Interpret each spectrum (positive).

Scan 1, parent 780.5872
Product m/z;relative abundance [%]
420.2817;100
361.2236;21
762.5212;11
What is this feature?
Composition C45H83NO7P+; not identified further. Likely class: Glycerophospholipids. A better scan would help confirm this. Confidence 0.97. Retention time: 22.8 min.
Fragment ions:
  361.2236 C21H31NO4+•

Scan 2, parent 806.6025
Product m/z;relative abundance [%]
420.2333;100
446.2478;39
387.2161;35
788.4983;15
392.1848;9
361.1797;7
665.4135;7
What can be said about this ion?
Best ion formula, uncertain: C47H85NO7P+. Retention time: 22.9 min.

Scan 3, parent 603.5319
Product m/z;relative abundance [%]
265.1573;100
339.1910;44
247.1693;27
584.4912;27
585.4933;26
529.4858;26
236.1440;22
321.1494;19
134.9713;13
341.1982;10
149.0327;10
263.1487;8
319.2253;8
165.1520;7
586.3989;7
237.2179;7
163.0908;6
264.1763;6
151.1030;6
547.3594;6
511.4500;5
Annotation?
Best ion formula, uncertain: C39H71O4+. Retention time: 23.2 min.

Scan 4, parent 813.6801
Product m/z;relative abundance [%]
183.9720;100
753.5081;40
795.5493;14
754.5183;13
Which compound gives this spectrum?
Best ion formula, uncertain: C47H94N2O6P+. A better scan would help confirm this. Some main peaks are unassigned, so the spectrum may be mixed. Retention time: 23.4 min.

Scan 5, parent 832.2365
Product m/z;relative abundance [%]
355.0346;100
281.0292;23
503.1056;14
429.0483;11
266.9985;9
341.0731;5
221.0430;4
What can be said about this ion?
Reads as siloxane background ion. A better scan would help confirm this. Confidence 0.93. Retention time: 23.4 min.

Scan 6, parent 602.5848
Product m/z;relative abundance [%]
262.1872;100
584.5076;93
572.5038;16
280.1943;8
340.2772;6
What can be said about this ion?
Composition C40H76NO2+; not identified further. A better scan would help confirm this. Some main peaks are unassigned, so the spectrum may be mixed. Retention time: 23.5 min.

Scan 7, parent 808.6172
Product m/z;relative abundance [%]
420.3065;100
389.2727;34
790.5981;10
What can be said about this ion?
Composition C47H87NO7P+; not identified further. A better scan would help confirm this. Retention time: 23.5 min.

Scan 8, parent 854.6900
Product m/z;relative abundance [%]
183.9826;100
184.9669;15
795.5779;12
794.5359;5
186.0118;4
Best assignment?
Best ion formula, uncertain: C50H97NO7P+. A better scan would help confirm this. Some main peaks are unassigned, so the spectrum may be mixed. Retention time: 23.7 min.

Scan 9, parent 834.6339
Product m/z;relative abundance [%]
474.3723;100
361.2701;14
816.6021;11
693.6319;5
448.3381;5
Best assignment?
Composition C49H89NO7P+; not identified further. A better scan would help confirm this. Retention time: 23.8 min.

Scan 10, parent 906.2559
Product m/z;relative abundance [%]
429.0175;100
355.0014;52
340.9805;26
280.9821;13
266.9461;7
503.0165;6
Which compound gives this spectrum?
Reads as siloxane background ion. A better scan would help confirm this. Confidence 0.93. Retention time: 23.9 min.

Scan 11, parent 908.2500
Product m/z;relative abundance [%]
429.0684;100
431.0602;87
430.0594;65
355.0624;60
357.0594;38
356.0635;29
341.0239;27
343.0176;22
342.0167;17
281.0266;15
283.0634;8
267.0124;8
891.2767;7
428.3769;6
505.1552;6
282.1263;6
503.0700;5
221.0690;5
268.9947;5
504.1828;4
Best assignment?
Reads as siloxane background ion. A better scan would help confirm this. Confidence 0.93. Retention time: 23.9 min.

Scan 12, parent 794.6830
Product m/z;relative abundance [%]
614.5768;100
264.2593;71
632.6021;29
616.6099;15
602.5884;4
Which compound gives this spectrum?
Composition C48H92NO7+; not identified further. A better scan would help confirm this. Retention time: 24.2 min.

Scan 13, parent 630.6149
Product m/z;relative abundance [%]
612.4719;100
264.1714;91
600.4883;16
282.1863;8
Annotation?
Composition C42H80NO2+; not identified further. A better scan would help confirm this. Some main peaks are unassigned, so the spectrum may be mixed. Retention time: 24.2 min.

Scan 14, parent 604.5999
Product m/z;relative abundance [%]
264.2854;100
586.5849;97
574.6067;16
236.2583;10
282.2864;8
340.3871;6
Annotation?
Best ion formula, uncertain: C40H78NO2+. A better scan would help confirm this. Retention time: 24.3 min.

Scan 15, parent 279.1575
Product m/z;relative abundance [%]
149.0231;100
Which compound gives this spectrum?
Likely formula C16H22O4 ([M+H]+, ion C16H23O4+). Likely class: Benzene and substituted derivatives. Confidence 0.77. Retention time: 24.4 min.
Structure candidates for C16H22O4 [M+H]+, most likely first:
  Dibutyl phthalate, CCCCOC(=O)c1ccccc1C(=O)OCCCC (27%)
  Diisobutyl phthalate, CC(C)COC(=O)c1ccccc1C(=O)OCC(C)C (7%)
  Octyl hydrogen phthalate, CCCCCCCCOC(=O)c1ccccc1C(=O)O (6%)
  not listed (60%)
Fragment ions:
  149.0231 C8H5O3+

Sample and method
Organism or sample type: Homo sapiens
Acquired on: LTQ Velos ETD
Study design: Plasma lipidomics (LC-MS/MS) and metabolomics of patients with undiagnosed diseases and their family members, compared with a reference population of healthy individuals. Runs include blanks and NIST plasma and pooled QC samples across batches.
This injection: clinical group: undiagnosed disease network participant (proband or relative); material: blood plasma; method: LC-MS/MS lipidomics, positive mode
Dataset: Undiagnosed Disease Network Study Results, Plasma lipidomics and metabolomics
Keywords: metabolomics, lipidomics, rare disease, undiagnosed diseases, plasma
